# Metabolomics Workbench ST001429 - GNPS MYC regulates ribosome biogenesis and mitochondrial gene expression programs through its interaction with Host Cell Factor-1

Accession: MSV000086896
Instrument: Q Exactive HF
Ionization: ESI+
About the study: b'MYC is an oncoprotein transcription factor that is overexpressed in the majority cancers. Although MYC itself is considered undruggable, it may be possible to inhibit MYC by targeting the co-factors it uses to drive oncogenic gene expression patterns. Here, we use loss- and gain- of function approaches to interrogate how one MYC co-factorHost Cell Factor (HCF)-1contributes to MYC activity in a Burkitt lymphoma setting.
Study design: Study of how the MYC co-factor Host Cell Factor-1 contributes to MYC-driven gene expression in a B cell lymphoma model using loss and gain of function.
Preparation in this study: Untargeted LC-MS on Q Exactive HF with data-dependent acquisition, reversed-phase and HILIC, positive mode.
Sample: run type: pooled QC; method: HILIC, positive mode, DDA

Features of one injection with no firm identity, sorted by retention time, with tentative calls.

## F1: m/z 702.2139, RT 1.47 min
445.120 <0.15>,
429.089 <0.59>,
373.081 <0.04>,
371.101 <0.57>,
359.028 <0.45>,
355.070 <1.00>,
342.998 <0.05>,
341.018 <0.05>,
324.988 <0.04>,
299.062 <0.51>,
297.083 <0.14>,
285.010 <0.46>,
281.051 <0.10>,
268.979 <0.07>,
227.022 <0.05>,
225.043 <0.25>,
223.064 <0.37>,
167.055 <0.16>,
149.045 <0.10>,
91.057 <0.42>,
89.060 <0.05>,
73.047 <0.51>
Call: Reads as siloxane background ion. Estimated probability 0.95.

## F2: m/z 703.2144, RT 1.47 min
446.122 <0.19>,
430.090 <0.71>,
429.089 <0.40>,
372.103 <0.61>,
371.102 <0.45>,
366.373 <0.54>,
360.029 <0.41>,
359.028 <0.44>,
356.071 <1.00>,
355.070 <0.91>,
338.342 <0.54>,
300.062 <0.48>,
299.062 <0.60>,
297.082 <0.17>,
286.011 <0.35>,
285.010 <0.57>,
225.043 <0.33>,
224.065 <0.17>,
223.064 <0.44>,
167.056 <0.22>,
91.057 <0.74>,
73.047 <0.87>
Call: No annotation.

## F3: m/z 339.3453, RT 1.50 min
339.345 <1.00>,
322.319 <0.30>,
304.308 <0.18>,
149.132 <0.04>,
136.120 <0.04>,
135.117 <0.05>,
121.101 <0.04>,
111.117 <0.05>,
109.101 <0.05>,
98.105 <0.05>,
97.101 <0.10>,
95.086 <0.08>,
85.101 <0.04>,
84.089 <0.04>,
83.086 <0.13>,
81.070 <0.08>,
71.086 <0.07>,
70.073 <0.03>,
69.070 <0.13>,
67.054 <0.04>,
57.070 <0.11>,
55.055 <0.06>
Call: Composition C22H44NO+; not identified further. Class: Fatty Acyls. The selected precursor is its M+1 isotope peak. Estimated probability 0.98.

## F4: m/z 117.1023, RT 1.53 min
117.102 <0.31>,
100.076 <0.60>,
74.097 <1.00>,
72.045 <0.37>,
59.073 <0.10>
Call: Likely 1,1-diethylurea, CCN(CC)C(N)=O (C5H12N2O, [M+H]+). Estimated probability 0.75.
Assigned peaks: 72.045 C3H6NO+ (C2H7N lost); 74.097 C4H12N+ (HNCO lost); 100.076 C5H10NO+ (NH3 lost); 117.102 C5H13N2O+ (precursor)
Structure candidates for C5H12N2O [M+H]+, most likely first: 1,1-diethylurea, CCN(CC)C(N)=O 0.75; other 0.25

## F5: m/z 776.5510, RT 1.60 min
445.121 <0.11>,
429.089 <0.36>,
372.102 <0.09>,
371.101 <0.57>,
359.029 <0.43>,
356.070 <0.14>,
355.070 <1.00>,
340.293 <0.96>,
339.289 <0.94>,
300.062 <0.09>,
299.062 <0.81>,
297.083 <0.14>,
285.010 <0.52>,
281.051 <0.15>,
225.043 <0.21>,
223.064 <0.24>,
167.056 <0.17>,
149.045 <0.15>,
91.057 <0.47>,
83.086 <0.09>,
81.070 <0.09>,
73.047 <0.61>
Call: Low-mass fragments fit 83.086 C6H11+, 81.070 C6H9+.

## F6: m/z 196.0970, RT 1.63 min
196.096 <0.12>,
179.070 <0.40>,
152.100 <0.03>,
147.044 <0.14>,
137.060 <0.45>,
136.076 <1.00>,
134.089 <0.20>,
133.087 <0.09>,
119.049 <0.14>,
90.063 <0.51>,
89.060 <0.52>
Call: Tentatively Tyrosine methyl ester, COC(=O)C(N)Cc1ccc(O)cc1 (C10H13NO3, [M+H]+). Estimated probability 0.54.
Assigned peaks: 89.060 C4H9O2+ (C6H5NO lost); 119.049 C8H7O+ (C2H7NO2 lost); 136.076 C8H10NO+ (C2H4O2 lost); 137.060 C8H9O2+ (C2H5NO lost); 147.044 C9H7O2+ (CH7NO lost); 179.070 C10H11O3+ (NH3 lost); 196.096 C10H14NO3+ (precursor)
Structure candidates for C10H13NO3 [M+H]+, most likely first: Tyrosine methyl ester, COC(=O)C(N)Cc1ccc(O)cc1 0.54; methyl 2-amino-3-(2-hydroxyphenyl)propanoate, COC(=O)C(N)Cc1ccccc1O 0.03; other 0.43

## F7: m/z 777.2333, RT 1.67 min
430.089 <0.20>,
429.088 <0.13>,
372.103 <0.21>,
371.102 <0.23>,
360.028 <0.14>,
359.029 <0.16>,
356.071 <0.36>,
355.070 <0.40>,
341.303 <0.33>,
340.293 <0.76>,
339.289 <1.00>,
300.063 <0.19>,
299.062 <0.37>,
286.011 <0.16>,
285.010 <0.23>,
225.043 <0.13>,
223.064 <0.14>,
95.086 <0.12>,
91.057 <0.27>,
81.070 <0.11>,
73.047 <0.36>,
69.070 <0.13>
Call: Low-mass fragments fit 95.086 C7H11+, 81.070 C6H9+, 69.070 C5H9+.

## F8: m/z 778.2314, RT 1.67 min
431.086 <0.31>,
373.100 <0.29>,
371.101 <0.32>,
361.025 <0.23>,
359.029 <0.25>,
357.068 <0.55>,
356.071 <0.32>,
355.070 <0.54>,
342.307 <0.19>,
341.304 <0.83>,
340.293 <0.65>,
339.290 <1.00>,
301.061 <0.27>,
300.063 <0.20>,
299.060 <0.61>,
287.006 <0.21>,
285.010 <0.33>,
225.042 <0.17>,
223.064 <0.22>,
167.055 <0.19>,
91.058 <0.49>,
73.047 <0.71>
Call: Unknown.

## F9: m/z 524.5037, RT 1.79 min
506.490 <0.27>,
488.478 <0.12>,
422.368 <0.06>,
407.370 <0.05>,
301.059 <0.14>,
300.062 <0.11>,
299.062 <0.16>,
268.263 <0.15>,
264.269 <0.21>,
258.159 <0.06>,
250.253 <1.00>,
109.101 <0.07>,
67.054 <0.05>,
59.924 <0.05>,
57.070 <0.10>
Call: Tentative formulas, best first: C33H66NO3+ 0.93. If right, neutral C33H65NO3, [M+H]+. Assuming C33H66NO3+: peaks explained: 268.263 C17H34NO+, 264.269 C18H34N+, 250.253 C17H32N+, 109.101 C8H13+, 67.054 C5H7+, 57.070 C4H9+.

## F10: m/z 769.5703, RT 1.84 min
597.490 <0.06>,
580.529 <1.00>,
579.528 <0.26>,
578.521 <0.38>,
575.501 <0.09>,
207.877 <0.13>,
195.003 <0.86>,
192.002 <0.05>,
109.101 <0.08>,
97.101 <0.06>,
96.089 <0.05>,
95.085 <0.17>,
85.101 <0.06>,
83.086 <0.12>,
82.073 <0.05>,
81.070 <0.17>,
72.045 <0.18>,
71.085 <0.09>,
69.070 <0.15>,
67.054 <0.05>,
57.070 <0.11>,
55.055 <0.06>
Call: Low-mass fragments fit 109.101 C8H13+, 97.101 C7H13+, 95.085 C7H11+, 85.101 C6H13+, 83.086 C6H11+, 81.070 C6H9+, 72.045 C3H6NO+, 71.085 C5H11+, 69.070 C5H9+, 67.054 C5H7+, 57.070 C4H9+, 55.055 C4H7+.

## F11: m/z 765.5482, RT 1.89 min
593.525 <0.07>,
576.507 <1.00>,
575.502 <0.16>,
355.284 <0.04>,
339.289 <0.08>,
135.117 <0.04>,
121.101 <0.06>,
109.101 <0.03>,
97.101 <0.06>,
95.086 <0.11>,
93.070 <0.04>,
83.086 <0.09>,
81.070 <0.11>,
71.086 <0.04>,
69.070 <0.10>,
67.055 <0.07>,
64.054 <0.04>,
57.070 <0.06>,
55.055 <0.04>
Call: Tentative composition C40H79NO10P+. The selected precursor is its M+1 isotope peak.

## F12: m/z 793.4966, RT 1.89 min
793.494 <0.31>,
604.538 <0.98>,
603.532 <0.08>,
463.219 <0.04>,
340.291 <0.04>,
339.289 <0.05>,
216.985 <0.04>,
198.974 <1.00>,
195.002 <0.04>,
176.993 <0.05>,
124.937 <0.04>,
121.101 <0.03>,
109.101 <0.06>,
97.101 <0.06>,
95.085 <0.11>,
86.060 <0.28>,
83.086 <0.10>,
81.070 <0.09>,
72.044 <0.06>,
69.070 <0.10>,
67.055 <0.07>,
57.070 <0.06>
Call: Low-mass fragments fit 109.101 C8H13+, 97.101 C7H13+, 95.085 C7H11+, 86.060 C4H8NO+, 83.086 C6H11+, 81.070 C6H9+, 72.044 C3H6NO+, 69.070 C5H9+, 67.055 C5H7+, 57.070 C4H9+.

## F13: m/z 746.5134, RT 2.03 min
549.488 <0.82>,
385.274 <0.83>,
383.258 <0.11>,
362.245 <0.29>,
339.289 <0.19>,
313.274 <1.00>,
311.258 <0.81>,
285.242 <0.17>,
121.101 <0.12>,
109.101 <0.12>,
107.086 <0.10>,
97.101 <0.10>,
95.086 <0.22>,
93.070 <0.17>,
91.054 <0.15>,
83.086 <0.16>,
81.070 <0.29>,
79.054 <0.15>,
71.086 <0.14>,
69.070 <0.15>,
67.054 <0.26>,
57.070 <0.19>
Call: Tentative composition C43H73NO7P+. Another ion of the same compound would help confirm this. Estimated probability 0.79.
Assigned peaks: 57.070 C4H9+; 67.054 C5H7+; 69.070 C5H9+; 71.086 C5H11+; 79.054 C6H7+; 81.070 C6H9+; 83.086 C6H11+; 91.054 C7H7+; 93.070 C7H9+; 95.086 C7H11+; 97.101 C7H13+; 107.086 C8H11+; 109.101 C8H13+; 121.101 C9H13+; 285.242 C17H33O3+; 311.258 C19H35O3+; 313.274 C19H37O3+; 339.289 C21H39O3+; 362.245 C18H37NO4P+; 383.258 C25H35O3+; 385.274 C25H37O3+; 549.488 C35H65O4+ (C8H8NO3P lost)

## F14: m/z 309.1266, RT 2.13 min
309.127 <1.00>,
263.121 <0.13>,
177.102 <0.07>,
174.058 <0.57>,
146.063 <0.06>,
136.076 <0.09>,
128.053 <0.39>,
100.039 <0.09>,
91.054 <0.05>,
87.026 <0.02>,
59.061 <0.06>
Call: Likely benzylpenilloic acid, CC1(C)SC(CNC(=O)Cc2ccccc2)NC1C(=O)O (C15H20N2O3S, [M+H]+). Estimated probability 0.78.
Assigned peaks: 59.061 C2H7N2+; 91.054 C7H7+ benzyl/tropylium; 100.039 C4H6NO2+; 128.053 C6H10NS+ (C9H11NO3 lost); 136.076 C8H10NO+ (*NC(=O)Cc1ccccc1); 146.063 C6H12NOS+ (C9H9NO2 lost); 174.058 C7H12NO2S+ (*CC1NC(C(=O)O)C(C)(C)S1); 177.102 C10H13N2O+ (C5H8O2S lost); 263.121 C14H19N2OS+ (CH2O2 lost); 309.127 C15H21N2O3S+ (precursor)
Structure candidates for C15H20N2O3S [M+H]+, most likely first: benzylpenilloic acid, CC1(C)SC(CNC(=O)Cc2ccccc2)NC1C(=O)O 0.78; other 0.22

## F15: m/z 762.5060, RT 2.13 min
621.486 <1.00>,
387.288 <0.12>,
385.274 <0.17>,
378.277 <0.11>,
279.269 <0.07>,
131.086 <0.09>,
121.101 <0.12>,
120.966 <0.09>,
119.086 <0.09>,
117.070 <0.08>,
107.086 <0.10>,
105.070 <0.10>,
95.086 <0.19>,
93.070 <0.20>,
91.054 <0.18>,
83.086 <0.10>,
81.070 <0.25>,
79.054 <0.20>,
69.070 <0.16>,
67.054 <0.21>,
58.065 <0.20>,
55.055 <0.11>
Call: Likely the lipid PE 36:4 (C41H74NO8P, [M+Na]+). Another ion of the same compound would help confirm this. Estimated probability 0.88.
Assigned peaks: 55.055 C4H7+; 58.065 C3H8N+; 67.054 C5H7+; 69.070 C5H9+; 79.054 C6H7+; 81.070 C6H9+; 83.086 C6H11+; 91.054 C7H7+; 93.070 C7H9+; 95.086 C7H11+; 105.070 C8H9+; 107.086 C8H11+; 117.070 C9H9+; 119.086 C9H11+; 121.101 C9H13+; 131.086 C10H11+; 279.269 C19H35O+; 385.274 C25H37O3+; 387.288 C23H40NaO3+

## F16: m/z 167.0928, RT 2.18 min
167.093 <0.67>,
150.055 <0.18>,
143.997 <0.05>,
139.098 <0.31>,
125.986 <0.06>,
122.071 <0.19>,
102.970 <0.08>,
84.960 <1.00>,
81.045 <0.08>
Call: Tentative composition C7H11N4O+.

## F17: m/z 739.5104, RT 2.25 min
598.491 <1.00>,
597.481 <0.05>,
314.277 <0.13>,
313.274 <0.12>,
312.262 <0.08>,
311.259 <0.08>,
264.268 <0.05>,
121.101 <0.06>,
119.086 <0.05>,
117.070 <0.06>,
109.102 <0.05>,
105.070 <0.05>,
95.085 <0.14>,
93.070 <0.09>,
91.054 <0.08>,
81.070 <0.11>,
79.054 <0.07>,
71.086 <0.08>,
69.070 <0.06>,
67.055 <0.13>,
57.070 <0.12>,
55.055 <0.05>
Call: Composition C41H73NO8P+; not identified further. The selected precursor is its M+1 isotope peak.

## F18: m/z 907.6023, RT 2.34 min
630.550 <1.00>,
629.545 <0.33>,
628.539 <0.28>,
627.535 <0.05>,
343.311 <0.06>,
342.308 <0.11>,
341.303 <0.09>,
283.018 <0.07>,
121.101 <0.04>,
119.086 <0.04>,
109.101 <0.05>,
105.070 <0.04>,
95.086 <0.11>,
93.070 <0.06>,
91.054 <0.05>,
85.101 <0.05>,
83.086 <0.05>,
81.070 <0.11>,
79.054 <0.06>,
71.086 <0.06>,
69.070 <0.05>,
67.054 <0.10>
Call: Low-mass fragments fit 109.101 C8H13+, 95.086 C7H11+, 93.070 C7H9+, 81.070 C6H9+, 79.054 C6H7+, 71.086 C5H11+, 67.054 C5H7+.

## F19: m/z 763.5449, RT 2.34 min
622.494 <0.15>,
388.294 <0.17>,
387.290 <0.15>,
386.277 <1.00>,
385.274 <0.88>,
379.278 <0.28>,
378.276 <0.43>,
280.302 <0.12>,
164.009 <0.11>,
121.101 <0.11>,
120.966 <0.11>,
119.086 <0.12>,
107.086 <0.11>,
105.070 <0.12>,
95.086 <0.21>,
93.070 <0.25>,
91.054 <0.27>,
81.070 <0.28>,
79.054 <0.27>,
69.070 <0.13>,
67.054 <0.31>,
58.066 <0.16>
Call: Low-mass fragments fit 121.101 C9H13+, 119.086 C9H11+, 107.086 C8H11+, 105.070 C8H9+, 95.086 C7H11+, 93.070 C7H9+, 91.054 C7H7+, 81.070 C6H9+, 79.054 C6H7+, 69.070 C5H9+, 67.054 C5H7+, 58.066 C3H8N+. Commonly read as 91.054 (benzyl or tropylium), though other structures fit.

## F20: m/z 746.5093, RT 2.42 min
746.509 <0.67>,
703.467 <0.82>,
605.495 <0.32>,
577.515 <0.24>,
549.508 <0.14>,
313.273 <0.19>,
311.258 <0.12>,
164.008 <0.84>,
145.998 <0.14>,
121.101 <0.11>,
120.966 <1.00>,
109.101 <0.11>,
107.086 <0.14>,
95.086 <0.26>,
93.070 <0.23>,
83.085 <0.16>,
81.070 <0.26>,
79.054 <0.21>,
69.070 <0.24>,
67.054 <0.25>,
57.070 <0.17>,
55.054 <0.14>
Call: Tentative composition C41H74NNaO7P+. Estimated probability 0.86.
Assigned peaks: 55.054 C4H7+; 57.070 C4H9+; 67.054 C5H7+; 69.070 C5H9+; 79.054 C6H7+; 81.070 C6H9+; 83.085 C6H11+; 93.070 C7H9+; 95.086 C7H11+; 107.086 C8H11+; 109.101 C8H13+; 121.101 C9H13+; 145.998 C2H6NNaO3P+; 164.008 C2H8NNaO4P+; 311.258 C19H35O3+; 313.273 C19H37O3+; 577.515 C35H70NaO4+ (C6H4NO3P lost); 605.495 C37H68NO3P+•; 703.467 C39H69NaO7P+ (C2H5N lost); 746.509 C41H74NNaO7P+ (precursor)

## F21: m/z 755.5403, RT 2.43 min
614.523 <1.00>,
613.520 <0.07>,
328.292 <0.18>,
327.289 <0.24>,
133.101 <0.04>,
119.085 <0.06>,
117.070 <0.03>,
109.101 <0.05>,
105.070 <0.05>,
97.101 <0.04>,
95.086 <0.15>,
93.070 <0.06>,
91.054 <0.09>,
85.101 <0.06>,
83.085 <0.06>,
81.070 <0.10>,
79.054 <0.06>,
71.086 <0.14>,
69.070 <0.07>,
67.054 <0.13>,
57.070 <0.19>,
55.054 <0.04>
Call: Composition C42H77NO8P+; not identified further. The selected precursor is its M+1 isotope peak.

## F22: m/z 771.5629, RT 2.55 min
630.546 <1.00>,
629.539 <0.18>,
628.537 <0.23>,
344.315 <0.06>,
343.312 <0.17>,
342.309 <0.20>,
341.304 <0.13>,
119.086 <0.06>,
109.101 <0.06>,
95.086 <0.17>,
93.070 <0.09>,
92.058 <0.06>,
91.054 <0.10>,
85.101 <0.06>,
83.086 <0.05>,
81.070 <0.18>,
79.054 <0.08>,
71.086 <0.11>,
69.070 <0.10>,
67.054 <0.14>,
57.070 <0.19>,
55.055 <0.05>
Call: Low-mass fragments fit 119.086 C9H11+, 109.101 C8H13+, 95.086 C7H11+, 93.070 C7H9+, 91.054 C7H7+, 85.101 C6H13+, 83.086 C6H11+, 81.070 C6H9+, 79.054 C6H7+, 71.086 C5H11+, 69.070 C5H9+, 67.054 C5H7+, 57.070 C4H9+, 55.055 C4H7+.
